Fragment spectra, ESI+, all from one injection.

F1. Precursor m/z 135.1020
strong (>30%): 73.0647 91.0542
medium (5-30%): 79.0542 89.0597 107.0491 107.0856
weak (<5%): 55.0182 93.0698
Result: Likely 2-(2-Ethoxyethoxy)ethanol, CCOCCOCCO (C6H14O3, [M+H]+). Class: Organooxygen compounds. Confidence 0.79. RT 215 s.
Possible structures for C6H14O3 [M+H]+ (probability): 2-(2-Ethoxyethoxy)ethanol, CCOCCOCCO (0.79) | other (0.21)
Annotated peaks: m/z 55.0182 C3H3O+ (C3H12O2 lost) | m/z 73.0647 C4H9O+ (C2H6O2 lost) | m/z 89.0597 C4H9O2+ (C2H6O lost)

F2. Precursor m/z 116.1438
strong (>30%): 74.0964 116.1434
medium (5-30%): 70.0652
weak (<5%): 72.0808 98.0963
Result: C7H18N+; most likely C7H17N as [M+H]+. No structure assigned. Class: Organonitrogen compounds. Confidence 0.88. RT 213 s.
Possible structures for C7H17N [M+H]+ (probability): Butylisopropylamine, CCCCNC(C)C (0.17) | methanidyl(dipropyl)azanium, [CH2-][NH+](CCC)CCC (0.03) | other (0.80)
Annotated peaks: m/z 72.0808 C4H10N+ (C3H8 lost) | m/z 74.0964 C4H12N+ (C3H6 lost) | m/z 116.1434 precursor

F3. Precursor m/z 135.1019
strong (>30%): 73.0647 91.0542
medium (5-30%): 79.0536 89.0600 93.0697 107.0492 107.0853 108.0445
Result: Likely 2-(2-Ethoxyethoxy)ethanol, CCOCCOCCO (C6H14O3, [M+H]+). Class: Organooxygen compounds. Confidence 0.79. RT 218 s.
Possible structures for C6H14O3 [M+H]+ (probability): 2-(2-Ethoxyethoxy)ethanol, CCOCCOCCO (0.79) | other (0.21)
Annotated peaks: m/z 73.0647 C4H9O+ (C2H6O2 lost) | m/z 89.0600 C4H9O2+ (C2H6O lost)

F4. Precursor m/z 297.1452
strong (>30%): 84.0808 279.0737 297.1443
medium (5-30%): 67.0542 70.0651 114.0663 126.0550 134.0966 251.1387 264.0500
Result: C14H21N2O5+; most likely C14H20N2O5 as [M+H]+. No structure assigned. Confidence 0.78. RT 214 s.
Annotated peaks: m/z 67.0542 C5H7+ | m/z 70.0651 C4H8N+ | m/z 84.0808 C5H10N+ | m/z 126.0550 C6H8NO2+ (C8H13NO3 lost) | m/z 134.0966 C9H12N+ (C5H9NO5 lost) | m/z 251.1387 C13H19N2O3+ (CH2O2 lost) | m/z 297.1443 precursor

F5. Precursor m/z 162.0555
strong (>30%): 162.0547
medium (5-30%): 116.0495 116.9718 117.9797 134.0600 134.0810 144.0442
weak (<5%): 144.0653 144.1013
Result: C9H8NO2+; most likely C9H7NO2 as [M+H]+. No structure assigned. This scan alone may not settle the call. Confidence 0.85. RT 214 s.
Possible structures for C9H7NO2 [M+H]+ (probability): 5-hydroxy-2H-quinolin-3-one, O=C1C=c2c(O)cccc2=NC1 (0.12) | 2,8-Quinolinediol, O=c1ccc2cccc(O)c2[nH]1 (0.11) | 2-hydroxy-2H-quinolin-3-one, O=C1C=c2ccccc2=NC1O (0.07) | other (0.70)
Annotated peaks: m/z 116.0495 C8H6N+ (CH2O2 lost) | m/z 134.0600 C8H8NO+ (CO lost) | m/z 144.0442 C9H6NO+ (H2O lost) | m/z 162.0547 precursor

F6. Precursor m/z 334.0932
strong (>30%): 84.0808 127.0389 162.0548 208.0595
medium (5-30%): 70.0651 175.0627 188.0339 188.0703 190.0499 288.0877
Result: Losses from the precursor: CH2O2 to 288.0877. Formula candidates: C16H16NO7+ (score 0.69, explains 93%). If right, neutral C16H15NO7, [M+H]+. Assuming C16H16NO7+: fragment formulas: 288.0877 C15H14NO5+, 208.0595 C10H10NO4+, 190.0499 C10H8NO3+, 188.0703 C11H10NO2+, 188.0339 C10H6NO3+, 162.0548 C9H8NO2+, 127.0389 C6H7O3+, 84.0808 C5H10N+, 70.0651 C4H8N+. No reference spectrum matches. RT 214 s.

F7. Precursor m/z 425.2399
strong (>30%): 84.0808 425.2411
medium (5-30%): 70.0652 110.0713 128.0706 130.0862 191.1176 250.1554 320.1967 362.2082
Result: Best ion formula, uncertain: C20H33N4O6+. Confidence 0.51. RT 215 s.
Annotated peaks: m/z 70.0652 C4H8N+ | m/z 84.0808 C5H10N+ | m/z 110.0713 C5H8N3+ | m/z 128.0706 C6H10NO2+ | m/z 130.0862 C6H12NO2+ | m/z 191.1176 C11H15N2O+ | m/z 250.1554 C13H20N3O2+ (C7H13NO4 lost) | m/z 320.1967 C17H26N3O3+ (C3H7NO3 lost) | m/z 362.2082 C19H28N3O4+ (CH5NO2 lost) | m/z 425.2411 precursor

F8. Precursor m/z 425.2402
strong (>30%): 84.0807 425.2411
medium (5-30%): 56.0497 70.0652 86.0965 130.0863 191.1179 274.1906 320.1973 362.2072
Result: Best ion formula, uncertain: C20H33N4O6+. Confidence 0.51. RT 219 s.
Annotated peaks: m/z 56.0497 C3H6N+ | m/z 70.0652 C4H8N+ | m/z 84.0807 C5H10N+ | m/z 86.0965 C5H12N+ | m/z 130.0863 C6H12NO2+ | m/z 191.1179 C11H15N2O+ | m/z 274.1906 C16H24N3O+ (C4H9NO5 lost) | m/z 320.1973 C17H26N3O3+ (C3H7NO3 lost) | m/z 362.2072 C19H28N3O4+ (CH5NO2 lost) | m/z 425.2411 precursor

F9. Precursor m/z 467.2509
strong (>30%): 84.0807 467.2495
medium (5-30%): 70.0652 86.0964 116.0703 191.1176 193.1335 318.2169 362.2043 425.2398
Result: Best ion formula, uncertain: C22H35N4O7+. Confidence 0.66. RT 213 s.
Possible structures for C22H34N4O7 [M+H]+ (probability): CC(=O)NC(CCCCN=c1ccn(CCCCC(NC(C)=O)C(=O)O)c(C)c1O)C(=O)O (0.11) | other (0.89)
Annotated peaks: m/z 70.0652 C4H8N+ | m/z 84.0807 C5H10N+ | m/z 86.0964 C5H12N+ | m/z 116.0703 C5H10NO2+ | m/z 191.1176 C11H15N2O+ | m/z 193.1335 C11H17N2O+ | m/z 318.2169 C18H28N3O2+ (C4H7NO5 lost) | m/z 425.2398 C20H33N4O6+ (C2H2O lost) | m/z 467.2495 precursor

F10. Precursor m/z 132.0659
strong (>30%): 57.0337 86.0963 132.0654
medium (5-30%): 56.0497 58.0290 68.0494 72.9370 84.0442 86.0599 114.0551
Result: The ion is C5H10NO3+. Confidence 0.97. RT 214 s.
Possible structures for C5H9NO3 [M+H]+ (probability): [2-(hydroxymethyl)-4,5-dihydro-1,3-oxazol-4-yl]methanol, OCC1=NC(CO)CO1 (0.07) | 2-(hydroxymethyl)-3,4-dihydro-2H-pyrrole-3,4-diol, OCC1N=CC(O)C1O (0.05) | other (0.88)
Annotated peaks: m/z 56.0497 C3H6N+ (C2H4O3 lost) | m/z 57.0337 C3H5O+ (C2H5NO2 lost) | m/z 58.0290 C2H4NO+ (C3H6O2 lost) | m/z 68.0494 C4H6N+ (CH2O2 + H2O lost) | m/z 84.0442 C4H6NO+ (CH4O2 lost) | m/z 86.0599 C4H8NO+ (CH2O2 lost) | m/z 114.0551 C5H8NO2+ (H2O lost) | m/z 132.0654 precursor

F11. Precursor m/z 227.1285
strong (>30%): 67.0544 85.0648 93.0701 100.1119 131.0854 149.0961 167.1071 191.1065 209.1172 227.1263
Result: Likely 12-hydroxyjasmonic acid, O=C(O)CC1CCC(=O)C1CC=CCCO (C12H18O4, [M+H]+). Class: Fatty Acyls. Confidence 0.87. RT 215 s.
Possible structures for C12H18O4 [M+H]+ (probability): 12-hydroxyjasmonic acid, O=C(O)CC1CCC(=O)C1CC=CCCO (0.87) | 5-[2-(5-acetyloxolan-2-yl)ethyl]oxolan-2-one, CC(=O)C1CCC(CCC2CCC(=O)O2)O1 (0.03) | other (0.10)
Annotated peaks: m/z 67.0544 C5H7+ (C7H12O4 lost) | m/z 85.0648 C5H9O+ (C7H10O3 lost) | m/z 93.0701 C7H9+ (C5H10O4 lost) | m/z 131.0854 C10H11+ (C2H8O4 lost) | m/z 149.0961 C10H13O+ (C2H6O3 lost) | m/z 167.1071 C10H15O2+ (C2H4O2 lost) | m/z 191.1065 C12H15O2+ (2 H2O lost) | m/z 209.1172 C12H17O3+ (H2O lost) | m/z 227.1263 precursor

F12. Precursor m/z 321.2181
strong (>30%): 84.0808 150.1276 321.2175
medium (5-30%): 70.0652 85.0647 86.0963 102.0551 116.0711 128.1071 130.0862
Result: Formula candidates: C18H29N2O3+ (score 0.78, explains 91%). If right, neutral C18H28N2O3, [M+H]+. Assuming C18H29N2O3+: fragment formulas: 150.1276 C10H16N+, 130.0862 C6H12NO2+, 128.1071 C7H14NO+, 116.0711 C5H10NO2+, 102.0551 C4H8NO2+, 86.0963 C5H12N+, 85.0647 C5H9O+, 84.0808 C5H10N+, 70.0652 C4H8N+. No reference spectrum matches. RT 218 s.

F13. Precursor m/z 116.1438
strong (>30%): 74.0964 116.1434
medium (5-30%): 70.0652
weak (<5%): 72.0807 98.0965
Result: C7H18N+; most likely C7H17N as [M+H]+. No structure assigned. Class: Organonitrogen compounds. Confidence 0.88. RT 217 s.
Annotated peaks: m/z 72.0807 C4H10N+ (C3H8 lost) | m/z 74.0964 C4H12N+ (C3H6 lost) | m/z 116.1434 precursor

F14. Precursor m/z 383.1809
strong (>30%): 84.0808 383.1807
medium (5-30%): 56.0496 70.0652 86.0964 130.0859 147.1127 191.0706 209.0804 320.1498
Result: C18H27N2O7+; most likely C18H26N2O7 as [M+H]+. No structure assigned. Class: Carboxylic acids and derivatives. Confidence 0.71. RT 215 s.
Annotated peaks: m/z 56.0496 C3H6N+ | m/z 70.0652 C4H8N+ | m/z 84.0808 C5H10N+ | m/z 86.0964 C5H12N+ | m/z 130.0859 C6H12NO2+ | m/z 147.1127 C6H15N2O2+ | m/z 191.0706 C11H11O3+ (C7H16N2O4 lost) | m/z 209.0804 C11H13O4+ (C7H14N2O3 lost) | m/z 320.1498 C17H22NO5+ (CH5NO2 lost) | m/z 383.1807 precursor

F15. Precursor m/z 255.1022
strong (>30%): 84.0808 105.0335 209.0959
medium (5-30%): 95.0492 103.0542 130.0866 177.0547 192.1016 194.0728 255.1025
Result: Losses from the precursor: CH2O2 to 209.0959, C6H6 to 177.0547. By mass alone: 130.0866 C6H12NO2+, 103.0542 C8H7+, 84.0808 C5H10N+. Formula: undetermined. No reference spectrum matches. RT 213 s.

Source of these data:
Organism: Mus musculus
Mass spectrometer: Q Exactive
Study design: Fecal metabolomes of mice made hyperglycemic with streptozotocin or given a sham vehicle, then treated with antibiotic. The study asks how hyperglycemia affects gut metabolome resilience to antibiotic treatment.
Method: Q Exactive
Material: feces
Strain: C57BL/6J
Study: Hyperglycemic Gut Antibiotic Resilience
MassIVE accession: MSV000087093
